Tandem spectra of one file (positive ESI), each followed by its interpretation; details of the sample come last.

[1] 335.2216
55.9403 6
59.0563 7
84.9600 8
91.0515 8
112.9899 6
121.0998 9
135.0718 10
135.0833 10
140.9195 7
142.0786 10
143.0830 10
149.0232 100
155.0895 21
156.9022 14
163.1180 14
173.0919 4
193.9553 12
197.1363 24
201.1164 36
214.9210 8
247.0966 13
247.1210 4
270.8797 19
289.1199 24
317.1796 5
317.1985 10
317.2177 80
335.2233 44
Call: Likely formula C20H30O4 ([M+H]+, ion C20H31O4+). Some main peaks are unassigned, so the spectrum may be mixed. It comes off at 17.8 min.

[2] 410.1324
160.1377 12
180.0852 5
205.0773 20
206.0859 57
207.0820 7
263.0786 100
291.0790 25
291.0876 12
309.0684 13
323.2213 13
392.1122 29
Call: Formula candidates: C19H19F3N3O4+ (score 0.31, explains 78%). It comes off at 17.8 min.

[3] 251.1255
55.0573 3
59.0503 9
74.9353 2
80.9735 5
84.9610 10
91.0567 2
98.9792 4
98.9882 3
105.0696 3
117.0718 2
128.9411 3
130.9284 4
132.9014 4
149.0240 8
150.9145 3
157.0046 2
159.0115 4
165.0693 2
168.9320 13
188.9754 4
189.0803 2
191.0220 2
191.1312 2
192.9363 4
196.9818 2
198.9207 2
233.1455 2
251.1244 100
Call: Ion formula C12H20NaO4+; adduct and structure open. This ion alone may not settle the call. It comes off at 17.7 min.

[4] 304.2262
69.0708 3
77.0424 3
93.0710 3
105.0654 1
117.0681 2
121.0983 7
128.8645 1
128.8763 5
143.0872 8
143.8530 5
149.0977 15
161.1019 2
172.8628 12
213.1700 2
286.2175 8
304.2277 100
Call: Tentative composition C19H30NO2+. It comes off at 17.6 min.

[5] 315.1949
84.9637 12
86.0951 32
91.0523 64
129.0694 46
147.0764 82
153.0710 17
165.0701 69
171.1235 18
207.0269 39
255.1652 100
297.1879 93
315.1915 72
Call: By mass alone: 171.1235 C7H15N4O+, 153.0710 C12H9+, 129.0694 C10H9+. It comes off at 17.6 min.

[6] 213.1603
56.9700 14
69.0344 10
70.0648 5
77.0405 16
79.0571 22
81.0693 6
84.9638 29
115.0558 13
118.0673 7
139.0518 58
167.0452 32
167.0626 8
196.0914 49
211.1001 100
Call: By mass alone: 81.0693 C6H9+, 70.0648 C4H8N+, 69.0344 C4H5O+. It comes off at 17.7 min.

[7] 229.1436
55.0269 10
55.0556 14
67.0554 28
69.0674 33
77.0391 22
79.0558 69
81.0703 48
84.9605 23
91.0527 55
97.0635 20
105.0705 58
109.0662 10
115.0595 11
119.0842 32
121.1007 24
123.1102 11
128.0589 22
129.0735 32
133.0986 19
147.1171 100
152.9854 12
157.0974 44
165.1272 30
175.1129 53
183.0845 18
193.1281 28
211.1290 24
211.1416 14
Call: Ion formula C12H21O4+; adduct and structure open. This ion alone may not settle the call. It comes off at 17.7 min.

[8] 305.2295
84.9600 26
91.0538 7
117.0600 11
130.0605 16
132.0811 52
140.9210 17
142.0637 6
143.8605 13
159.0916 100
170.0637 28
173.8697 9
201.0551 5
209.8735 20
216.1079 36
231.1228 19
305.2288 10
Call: Tentative composition C19H30NO2+. What was isolated is the M+1 isotope of that ion. It comes off at 17.7 min.

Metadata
Source given for the study: vinegar
MS platform: Agilent 5977B,  TripleTOF5600
Run details: material: commercial vinegar
Title: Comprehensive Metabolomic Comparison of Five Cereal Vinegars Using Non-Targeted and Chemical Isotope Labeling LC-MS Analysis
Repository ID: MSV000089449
